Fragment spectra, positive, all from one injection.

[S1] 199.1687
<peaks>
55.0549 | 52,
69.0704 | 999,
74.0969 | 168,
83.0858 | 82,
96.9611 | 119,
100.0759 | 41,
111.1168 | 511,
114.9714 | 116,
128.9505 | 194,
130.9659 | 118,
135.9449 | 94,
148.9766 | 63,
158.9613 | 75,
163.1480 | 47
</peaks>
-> Fragment formulas: 111.1168 C8H15+, 83.0858 C6H11+, 69.0704 C5H9+, 55.0549 C4H7+. Likely formula C12H22O2 ([M+H]+, ion C12H23O2+). RT = 3.7 min

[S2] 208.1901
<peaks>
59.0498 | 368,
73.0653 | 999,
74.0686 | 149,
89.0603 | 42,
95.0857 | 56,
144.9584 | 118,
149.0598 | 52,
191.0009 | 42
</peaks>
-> Likely formula C10H22O3 ([M+NH4]+, ion C10H26NO3+). Likely class: Organooxygen compounds. RT = 3.7 min

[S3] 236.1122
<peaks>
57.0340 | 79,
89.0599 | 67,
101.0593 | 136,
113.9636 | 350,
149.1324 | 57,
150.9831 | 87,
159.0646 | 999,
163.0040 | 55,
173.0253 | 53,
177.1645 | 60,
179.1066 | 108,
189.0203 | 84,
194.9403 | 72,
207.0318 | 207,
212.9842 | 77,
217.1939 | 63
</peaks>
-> Tentatively triacetin, CC(=O)OCC(COC(C)=O)OC(C)=O (C9H14O6, [M+NH4]+). RT = 3.7 min.
Possible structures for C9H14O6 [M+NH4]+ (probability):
0.57 triacetin, CC(=O)OCC(COC(C)=O)OC(C)=O
0.08 1,1-diacetyloxypropan-2-yl acetate, CC(=O)OC(C)C(OC(C)=O)OC(C)=O
0.35 not listed

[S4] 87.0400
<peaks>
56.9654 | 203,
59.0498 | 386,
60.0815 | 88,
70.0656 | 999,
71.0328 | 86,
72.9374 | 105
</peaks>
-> No confident match or formula. RT = 3.7 min

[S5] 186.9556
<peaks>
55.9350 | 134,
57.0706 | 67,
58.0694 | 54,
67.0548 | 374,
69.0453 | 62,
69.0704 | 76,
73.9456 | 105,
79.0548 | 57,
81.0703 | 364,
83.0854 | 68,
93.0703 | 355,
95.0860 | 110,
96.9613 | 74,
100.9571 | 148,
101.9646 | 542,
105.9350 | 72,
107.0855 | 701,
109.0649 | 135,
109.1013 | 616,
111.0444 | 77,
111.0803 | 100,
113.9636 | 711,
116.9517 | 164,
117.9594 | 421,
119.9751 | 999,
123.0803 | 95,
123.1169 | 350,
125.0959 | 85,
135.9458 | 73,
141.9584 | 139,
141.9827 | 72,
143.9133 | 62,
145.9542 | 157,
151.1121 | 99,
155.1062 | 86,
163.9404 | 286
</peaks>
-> Reads as inorganic or metal-containing ion. RT = 3.7 min

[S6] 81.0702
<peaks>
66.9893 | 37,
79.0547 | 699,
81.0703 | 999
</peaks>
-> Composition C6H9+; not identified further. This scan alone may not settle the call. RT = 3.7 min

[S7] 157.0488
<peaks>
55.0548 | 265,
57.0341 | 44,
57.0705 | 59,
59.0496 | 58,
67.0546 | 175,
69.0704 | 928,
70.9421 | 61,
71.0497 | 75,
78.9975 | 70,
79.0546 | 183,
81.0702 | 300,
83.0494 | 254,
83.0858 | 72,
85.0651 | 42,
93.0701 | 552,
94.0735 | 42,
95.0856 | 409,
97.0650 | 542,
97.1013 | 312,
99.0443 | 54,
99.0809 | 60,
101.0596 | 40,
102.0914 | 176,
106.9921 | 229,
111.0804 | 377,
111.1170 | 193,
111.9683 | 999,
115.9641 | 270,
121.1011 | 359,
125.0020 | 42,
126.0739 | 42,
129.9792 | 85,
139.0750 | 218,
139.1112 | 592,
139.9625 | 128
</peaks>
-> Losses from the precursor: C2H2O3 to 83.0494. Composition C7H9O4+; not identified further. This scan alone may not settle the call. Much of the strong signal is not assigned to this ion. RT = 3.7 min

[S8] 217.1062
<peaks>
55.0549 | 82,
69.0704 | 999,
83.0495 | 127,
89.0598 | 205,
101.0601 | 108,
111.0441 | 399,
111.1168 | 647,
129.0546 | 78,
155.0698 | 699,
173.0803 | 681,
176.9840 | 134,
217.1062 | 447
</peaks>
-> Fragments: 155.0698 C8H11O3+, 69.0704 C5H9+. Likely formula C10H16O5 ([M+H]+, ion C10H17O5+). RT = 3.7 min.
Possible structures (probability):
0.30 Lactone G (AA-DEG), O=C1CCCCC(=O)OCCOCCO1 as [M+H]+
0.10 bis(2-hydroxyethyl) hexanedioate, O=C(CCCCC(=O)OCCO)OCCO as [M+H-H2O]+
0.03 6-[2-(2-hydroxyethoxy)ethoxy]-6-oxohexanoic acid, O=C(O)CCCCC(=O)OCCOCCO as [M+H-H2O]+
0.57 not listed

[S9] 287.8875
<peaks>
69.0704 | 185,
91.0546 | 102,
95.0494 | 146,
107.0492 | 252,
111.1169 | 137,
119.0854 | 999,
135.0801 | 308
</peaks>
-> Small ions: 69.0704 C5H9+. RT = 3.7 min

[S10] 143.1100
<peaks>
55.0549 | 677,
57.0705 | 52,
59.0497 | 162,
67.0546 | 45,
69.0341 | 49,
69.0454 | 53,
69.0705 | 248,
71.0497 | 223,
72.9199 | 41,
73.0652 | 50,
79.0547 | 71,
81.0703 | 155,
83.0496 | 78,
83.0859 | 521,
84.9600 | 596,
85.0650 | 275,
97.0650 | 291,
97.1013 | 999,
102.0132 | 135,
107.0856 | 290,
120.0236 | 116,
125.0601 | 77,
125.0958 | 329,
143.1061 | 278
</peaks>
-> No confident match or formula. RT = 3.8 min

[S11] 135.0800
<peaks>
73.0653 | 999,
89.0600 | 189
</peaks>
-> Composition C9H11O+; not identified further. RT = 3.8 min

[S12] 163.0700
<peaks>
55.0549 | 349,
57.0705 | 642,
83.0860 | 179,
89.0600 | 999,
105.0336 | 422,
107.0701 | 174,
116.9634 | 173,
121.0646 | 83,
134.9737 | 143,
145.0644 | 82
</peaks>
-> Small ions: 107.0701 C4H11O3+, 89.0600 C4H9O2+. Possible markers: 89.0600 (polyethylene glycol unit). RT = 3.8 min

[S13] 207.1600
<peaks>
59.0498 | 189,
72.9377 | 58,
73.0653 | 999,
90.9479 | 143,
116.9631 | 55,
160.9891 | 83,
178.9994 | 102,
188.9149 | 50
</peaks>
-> Ion formula probably C10H23O4+. This scan alone may not settle the call. RT = 3.8 min.
Possible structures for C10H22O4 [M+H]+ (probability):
0.27 COCC(C)OCC(C)OCC(C)O
0.05 2-[2-(2-methoxypropoxy)propoxy]propan-1-ol, COC(C)COC(C)COC(C)CO
0.68 not listed

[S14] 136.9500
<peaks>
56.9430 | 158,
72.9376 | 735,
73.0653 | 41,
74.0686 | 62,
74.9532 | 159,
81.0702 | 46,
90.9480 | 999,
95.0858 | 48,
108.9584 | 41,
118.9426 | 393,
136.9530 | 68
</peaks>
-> Reads as inorganic or metal-containing ion. RT = 3.8 min

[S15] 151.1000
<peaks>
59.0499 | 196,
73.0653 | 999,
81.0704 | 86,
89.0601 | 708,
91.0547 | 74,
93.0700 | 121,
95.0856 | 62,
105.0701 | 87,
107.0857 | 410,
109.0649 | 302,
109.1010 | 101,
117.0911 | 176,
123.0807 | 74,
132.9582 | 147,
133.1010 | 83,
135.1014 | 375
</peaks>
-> Small ions: 109.1010 C8H13+, 107.0857 C8H11+, 105.0701 C8H9+, 95.0856 C7H11+, 93.0700 C7H9+, 91.0547 C7H7+, 81.0704 C6H9+. RT = 3.8 min

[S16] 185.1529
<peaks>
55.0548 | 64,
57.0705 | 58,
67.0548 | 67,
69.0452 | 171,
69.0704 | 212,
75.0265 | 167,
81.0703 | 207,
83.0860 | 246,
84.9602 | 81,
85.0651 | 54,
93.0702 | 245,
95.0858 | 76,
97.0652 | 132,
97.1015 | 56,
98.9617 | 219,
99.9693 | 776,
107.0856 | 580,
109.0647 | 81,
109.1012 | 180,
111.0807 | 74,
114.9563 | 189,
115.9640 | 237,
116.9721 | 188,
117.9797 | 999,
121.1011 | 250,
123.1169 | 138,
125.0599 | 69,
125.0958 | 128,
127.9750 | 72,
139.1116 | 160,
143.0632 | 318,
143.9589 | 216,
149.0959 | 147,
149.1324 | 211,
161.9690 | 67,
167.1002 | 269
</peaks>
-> Losses from the precursor: 2 H2O to 149.1324, C2H6O to 139.1116. Likely formula C11H20O2 ([M+H]+, ion C11H21O2+). Much of the strong signal is not assigned to this ion. RT = 3.8 min

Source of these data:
The study covers: Bacteria, Fungi
Instrument: Q Exactive Plus
Sample: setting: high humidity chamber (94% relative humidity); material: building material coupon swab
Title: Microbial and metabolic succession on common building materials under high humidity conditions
